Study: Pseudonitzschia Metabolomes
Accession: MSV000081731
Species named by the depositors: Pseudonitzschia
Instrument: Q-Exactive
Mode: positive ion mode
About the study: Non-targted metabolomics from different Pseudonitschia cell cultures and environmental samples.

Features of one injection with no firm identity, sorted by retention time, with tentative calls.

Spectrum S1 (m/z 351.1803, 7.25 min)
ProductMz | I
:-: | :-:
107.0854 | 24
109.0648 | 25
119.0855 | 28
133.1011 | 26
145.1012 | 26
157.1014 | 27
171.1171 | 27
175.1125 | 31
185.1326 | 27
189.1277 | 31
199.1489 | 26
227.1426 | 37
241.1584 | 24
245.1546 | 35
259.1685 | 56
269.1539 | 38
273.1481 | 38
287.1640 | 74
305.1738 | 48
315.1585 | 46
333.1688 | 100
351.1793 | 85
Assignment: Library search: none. Formula: undetermined. Low-mass fragments fit 171.1171 C13H15+, 157.1014 C12H13+, 145.1012 C11H13+, 133.1011 C10H13+, 119.0855 C9H11+, 109.0648 C7H9O+, 107.0854 C8H11+.

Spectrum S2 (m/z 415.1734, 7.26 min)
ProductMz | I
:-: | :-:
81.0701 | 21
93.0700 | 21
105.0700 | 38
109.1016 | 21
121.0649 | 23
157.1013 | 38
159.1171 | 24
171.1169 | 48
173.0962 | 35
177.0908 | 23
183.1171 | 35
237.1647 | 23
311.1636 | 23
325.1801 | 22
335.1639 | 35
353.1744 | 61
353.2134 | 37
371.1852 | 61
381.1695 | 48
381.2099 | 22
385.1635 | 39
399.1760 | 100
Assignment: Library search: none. Formula: undetermined. Low-mass fragments fit 171.1169 C13H15+, 159.1171 C12H15+, 157.1013 C12H13+, 121.0649 C8H9O+, 109.1016 C8H13+, 105.0700 C8H9+, 93.0700 C7H9+, 81.0701 C6H9+.

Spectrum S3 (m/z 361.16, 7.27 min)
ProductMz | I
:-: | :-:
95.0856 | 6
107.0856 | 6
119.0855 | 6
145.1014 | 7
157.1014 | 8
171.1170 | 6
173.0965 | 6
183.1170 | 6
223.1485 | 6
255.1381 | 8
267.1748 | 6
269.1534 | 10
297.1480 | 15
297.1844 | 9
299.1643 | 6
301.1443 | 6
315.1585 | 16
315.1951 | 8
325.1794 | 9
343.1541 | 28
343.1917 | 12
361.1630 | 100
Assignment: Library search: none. Formula: undetermined. Low-mass fragments fit 171.1170 C13H15+, 157.1014 C12H13+, 145.1014 C11H13+, 119.0855 C9H11+, 107.0856 C8H11+, 95.0856 C7H11+.

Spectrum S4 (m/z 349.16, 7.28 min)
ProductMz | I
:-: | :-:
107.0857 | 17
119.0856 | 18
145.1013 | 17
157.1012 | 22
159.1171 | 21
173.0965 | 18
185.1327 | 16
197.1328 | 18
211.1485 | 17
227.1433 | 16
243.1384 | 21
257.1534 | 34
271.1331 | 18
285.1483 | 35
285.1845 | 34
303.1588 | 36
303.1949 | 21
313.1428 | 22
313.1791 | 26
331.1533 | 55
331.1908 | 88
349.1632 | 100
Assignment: Reads as calcium adduct ion (CaC14H31NO4S+). Estimated probability 0.56.

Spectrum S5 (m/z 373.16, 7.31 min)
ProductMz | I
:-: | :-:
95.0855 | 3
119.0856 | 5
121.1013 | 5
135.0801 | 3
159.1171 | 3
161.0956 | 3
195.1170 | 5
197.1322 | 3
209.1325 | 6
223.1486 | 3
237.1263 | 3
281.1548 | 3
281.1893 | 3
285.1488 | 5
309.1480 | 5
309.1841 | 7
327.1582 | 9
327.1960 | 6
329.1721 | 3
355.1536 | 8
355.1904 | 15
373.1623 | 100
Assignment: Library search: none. Formula: undetermined. Low-mass fragments fit 159.1171 C12H15+, 121.1013 C9H13+, 119.0856 C9H11+, 95.0855 C7H11+.

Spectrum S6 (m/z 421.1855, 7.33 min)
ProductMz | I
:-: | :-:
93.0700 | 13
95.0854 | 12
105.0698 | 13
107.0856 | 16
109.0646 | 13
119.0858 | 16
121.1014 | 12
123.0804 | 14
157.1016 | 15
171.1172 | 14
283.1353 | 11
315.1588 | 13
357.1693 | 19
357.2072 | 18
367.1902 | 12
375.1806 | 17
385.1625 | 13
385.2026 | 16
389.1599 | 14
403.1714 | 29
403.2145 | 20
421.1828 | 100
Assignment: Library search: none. Formula: undetermined. Low-mass fragments fit 171.1172 C13H15+, 157.1016 C12H13+, 123.0804 C8H11O+, 121.1014 C9H13+, 119.0858 C9H11+, 109.0646 C7H9O+, 107.0856 C8H11+, 105.0698 C8H9+, 95.0854 C7H11+, 93.0700 C7H9+.

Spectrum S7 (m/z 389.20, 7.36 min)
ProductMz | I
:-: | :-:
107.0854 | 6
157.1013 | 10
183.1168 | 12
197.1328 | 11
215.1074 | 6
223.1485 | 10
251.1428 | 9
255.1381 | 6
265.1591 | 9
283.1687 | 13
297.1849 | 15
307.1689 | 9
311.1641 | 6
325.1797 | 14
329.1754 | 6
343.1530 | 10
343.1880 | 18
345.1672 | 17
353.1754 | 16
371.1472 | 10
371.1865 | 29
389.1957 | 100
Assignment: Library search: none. Formula: undetermined. Low-mass fragments fit 157.1013 C12H13+, 107.0854 C8H11+.

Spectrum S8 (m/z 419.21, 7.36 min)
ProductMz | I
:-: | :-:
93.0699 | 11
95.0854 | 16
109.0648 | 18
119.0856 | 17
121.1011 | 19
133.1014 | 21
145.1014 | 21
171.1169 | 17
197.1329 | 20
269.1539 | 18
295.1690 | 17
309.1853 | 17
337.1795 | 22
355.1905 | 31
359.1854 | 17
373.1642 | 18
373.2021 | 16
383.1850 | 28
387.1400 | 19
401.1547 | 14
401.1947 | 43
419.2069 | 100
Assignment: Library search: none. Formula: undetermined. Low-mass fragments fit 171.1169 C13H15+, 145.1014 C11H13+, 133.1014 C10H13+, 121.1011 C9H13+, 119.0856 C9H11+, 109.0648 C7H9O+, 95.0854 C7H11+, 93.0699 C7H9+.

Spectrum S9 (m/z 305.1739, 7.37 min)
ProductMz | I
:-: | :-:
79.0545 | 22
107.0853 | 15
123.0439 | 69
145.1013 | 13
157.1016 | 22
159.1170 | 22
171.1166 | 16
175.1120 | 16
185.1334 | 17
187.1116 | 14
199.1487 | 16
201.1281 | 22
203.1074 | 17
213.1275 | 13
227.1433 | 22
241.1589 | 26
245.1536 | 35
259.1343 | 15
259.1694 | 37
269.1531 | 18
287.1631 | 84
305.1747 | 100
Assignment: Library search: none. Formula: undetermined. Low-mass fragments fit 171.1166 C13H15+, 159.1170 C12H15+, 157.1016 C12H13+, 145.1013 C11H13+, 123.0439 C7H7O2+, 107.0853 C8H11+, 79.0545 C6H7+.

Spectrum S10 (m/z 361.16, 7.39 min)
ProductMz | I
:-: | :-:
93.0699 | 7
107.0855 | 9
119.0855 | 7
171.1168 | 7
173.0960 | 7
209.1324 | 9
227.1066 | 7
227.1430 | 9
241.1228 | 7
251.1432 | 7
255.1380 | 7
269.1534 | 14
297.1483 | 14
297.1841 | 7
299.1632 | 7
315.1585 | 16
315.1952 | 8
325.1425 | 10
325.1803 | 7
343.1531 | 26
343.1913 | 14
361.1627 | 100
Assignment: Reads as calcium adduct ion (CaC15H31NO4S+). Estimated probability 0.56.

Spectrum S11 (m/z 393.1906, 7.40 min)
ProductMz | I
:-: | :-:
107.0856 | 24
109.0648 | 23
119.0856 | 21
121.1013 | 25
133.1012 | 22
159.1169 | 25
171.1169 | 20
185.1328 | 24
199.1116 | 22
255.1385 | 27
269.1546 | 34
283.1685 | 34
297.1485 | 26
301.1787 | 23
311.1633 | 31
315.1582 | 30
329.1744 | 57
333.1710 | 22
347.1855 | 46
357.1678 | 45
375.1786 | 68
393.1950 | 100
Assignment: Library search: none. Formula: undetermined. Low-mass fragments fit 171.1169 C13H15+, 159.1169 C12H15+, 133.1012 C10H13+, 121.1013 C9H13+, 119.0856 C9H11+, 109.0648 C7H9O+, 107.0856 C8H11+.

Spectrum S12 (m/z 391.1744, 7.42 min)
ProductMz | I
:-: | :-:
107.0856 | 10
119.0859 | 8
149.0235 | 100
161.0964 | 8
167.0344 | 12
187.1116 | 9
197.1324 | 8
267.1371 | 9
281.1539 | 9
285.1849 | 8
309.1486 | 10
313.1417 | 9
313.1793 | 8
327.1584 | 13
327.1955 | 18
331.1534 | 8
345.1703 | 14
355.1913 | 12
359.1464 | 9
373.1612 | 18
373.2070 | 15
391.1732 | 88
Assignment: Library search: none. Formula: undetermined. Low-mass fragments fit 119.0859 C9H11+, 107.0856 C8H11+.

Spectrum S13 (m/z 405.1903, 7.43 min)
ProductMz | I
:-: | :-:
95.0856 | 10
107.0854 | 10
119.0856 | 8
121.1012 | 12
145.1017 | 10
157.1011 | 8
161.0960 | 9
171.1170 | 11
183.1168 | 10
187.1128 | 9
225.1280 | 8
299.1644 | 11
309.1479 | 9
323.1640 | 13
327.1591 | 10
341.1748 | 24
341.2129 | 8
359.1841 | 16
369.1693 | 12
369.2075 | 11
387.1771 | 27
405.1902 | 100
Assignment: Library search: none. Formula: undetermined. Low-mass fragments fit 171.1170 C13H15+, 157.1011 C12H13+, 145.1017 C11H13+, 121.1012 C9H13+, 119.0856 C9H11+, 107.0854 C8H11+, 95.0856 C7H11+.

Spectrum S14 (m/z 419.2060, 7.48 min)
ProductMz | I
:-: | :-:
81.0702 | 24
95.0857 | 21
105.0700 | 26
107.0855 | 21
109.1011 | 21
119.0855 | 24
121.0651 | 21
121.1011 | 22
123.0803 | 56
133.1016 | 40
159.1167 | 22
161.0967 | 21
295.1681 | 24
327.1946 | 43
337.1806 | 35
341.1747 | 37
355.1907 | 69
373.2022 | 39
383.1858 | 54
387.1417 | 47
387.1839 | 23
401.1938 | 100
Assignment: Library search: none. Formula: undetermined. Low-mass fragments fit 159.1167 C12H15+, 133.1016 C10H13+, 123.0803 C8H11O+, 121.1011 C9H13+, 121.0651 C8H9O+, 119.0855 C9H11+, 109.1011 C8H13+, 107.0855 C8H11+, 105.0700 C8H9+, 95.0857 C7H11+, 81.0702 C6H9+.

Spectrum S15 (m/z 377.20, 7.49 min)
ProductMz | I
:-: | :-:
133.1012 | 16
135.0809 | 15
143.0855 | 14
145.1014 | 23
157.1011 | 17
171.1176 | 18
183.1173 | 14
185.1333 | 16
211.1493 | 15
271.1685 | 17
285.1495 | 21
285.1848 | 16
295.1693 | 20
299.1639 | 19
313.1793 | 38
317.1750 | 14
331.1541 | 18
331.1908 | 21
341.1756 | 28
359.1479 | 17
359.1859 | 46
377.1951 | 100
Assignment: Reads as calcium adduct ion (CaC17H36NO3Cl+). Estimated probability 0.52.

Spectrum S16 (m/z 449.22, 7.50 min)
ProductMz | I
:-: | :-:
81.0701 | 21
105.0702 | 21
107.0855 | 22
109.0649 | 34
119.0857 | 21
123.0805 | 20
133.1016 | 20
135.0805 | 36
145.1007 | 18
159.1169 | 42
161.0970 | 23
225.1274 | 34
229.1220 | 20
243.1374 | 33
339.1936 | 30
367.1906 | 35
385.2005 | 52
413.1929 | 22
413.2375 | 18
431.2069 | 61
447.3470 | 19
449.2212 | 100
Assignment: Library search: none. Formula: undetermined. Low-mass fragments fit 159.1169 C12H15+, 145.1007 C11H13+, 135.0805 C9H11O+, 133.1016 C10H13+, 123.0805 C8H11O+, 119.0857 C9H11+, 109.0649 C7H9O+, 107.0855 C8H11+, 105.0702 C8H9+, 81.0701 C6H9+.

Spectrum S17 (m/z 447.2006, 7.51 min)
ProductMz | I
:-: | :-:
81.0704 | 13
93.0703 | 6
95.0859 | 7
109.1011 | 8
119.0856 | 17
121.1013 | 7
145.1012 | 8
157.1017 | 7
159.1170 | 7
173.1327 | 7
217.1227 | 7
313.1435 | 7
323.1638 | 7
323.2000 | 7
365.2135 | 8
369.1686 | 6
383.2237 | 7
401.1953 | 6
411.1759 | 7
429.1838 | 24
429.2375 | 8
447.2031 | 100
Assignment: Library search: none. Formula: undetermined. Low-mass fragments fit 173.1327 C13H17+, 159.1170 C12H15+, 157.1017 C12H13+, 145.1012 C11H13+, 121.1013 C9H13+, 119.0856 C9H11+, 109.1011 C8H13+, 95.0859 C7H11+, 93.0703 C7H9+, 81.0704 C6H9+.

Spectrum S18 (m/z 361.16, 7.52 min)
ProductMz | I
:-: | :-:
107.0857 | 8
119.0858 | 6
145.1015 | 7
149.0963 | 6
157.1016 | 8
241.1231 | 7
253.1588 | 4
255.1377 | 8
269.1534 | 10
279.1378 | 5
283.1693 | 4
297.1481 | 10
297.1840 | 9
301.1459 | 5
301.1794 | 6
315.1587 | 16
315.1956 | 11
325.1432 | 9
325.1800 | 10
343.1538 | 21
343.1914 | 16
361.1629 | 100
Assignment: Reads as calcium adduct ion (CaC15H31NO4S+). Estimated probability 0.56.

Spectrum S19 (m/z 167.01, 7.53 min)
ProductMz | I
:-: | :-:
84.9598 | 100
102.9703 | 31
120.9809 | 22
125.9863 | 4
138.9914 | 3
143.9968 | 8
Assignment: Reads as calcium adduct ion (CaC3H8N2O2Na+). Estimated probability 0.86.

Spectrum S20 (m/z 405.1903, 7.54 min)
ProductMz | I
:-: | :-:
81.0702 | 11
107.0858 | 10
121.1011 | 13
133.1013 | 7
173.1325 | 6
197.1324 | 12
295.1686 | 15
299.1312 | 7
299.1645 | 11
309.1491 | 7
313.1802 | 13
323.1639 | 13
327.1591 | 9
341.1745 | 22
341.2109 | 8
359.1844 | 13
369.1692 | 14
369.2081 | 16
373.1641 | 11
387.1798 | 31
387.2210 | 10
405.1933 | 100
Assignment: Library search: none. Formula: undetermined. Low-mass fragments fit 173.1325 C13H17+, 133.1013 C10H13+, 121.1011 C9H13+, 107.0858 C8H11+, 81.0702 C6H9+.

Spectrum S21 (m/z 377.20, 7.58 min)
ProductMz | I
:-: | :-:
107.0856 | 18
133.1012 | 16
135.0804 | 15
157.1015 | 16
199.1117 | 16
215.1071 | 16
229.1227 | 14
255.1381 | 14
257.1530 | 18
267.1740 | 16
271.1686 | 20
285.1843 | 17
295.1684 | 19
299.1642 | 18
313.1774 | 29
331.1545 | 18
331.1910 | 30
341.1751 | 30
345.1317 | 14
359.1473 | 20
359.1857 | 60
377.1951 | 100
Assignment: Reads as calcium adduct ion (CaC17H36NO3Cl+). Estimated probability 0.52.

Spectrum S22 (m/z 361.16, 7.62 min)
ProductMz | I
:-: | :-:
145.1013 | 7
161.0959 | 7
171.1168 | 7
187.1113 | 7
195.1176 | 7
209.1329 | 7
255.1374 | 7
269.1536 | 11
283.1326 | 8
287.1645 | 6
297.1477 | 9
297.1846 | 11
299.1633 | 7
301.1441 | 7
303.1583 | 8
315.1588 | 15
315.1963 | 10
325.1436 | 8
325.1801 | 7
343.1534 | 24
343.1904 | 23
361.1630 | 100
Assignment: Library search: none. Formula: undetermined. Low-mass fragments fit 171.1168 C13H15+, 145.1013 C11H13+.
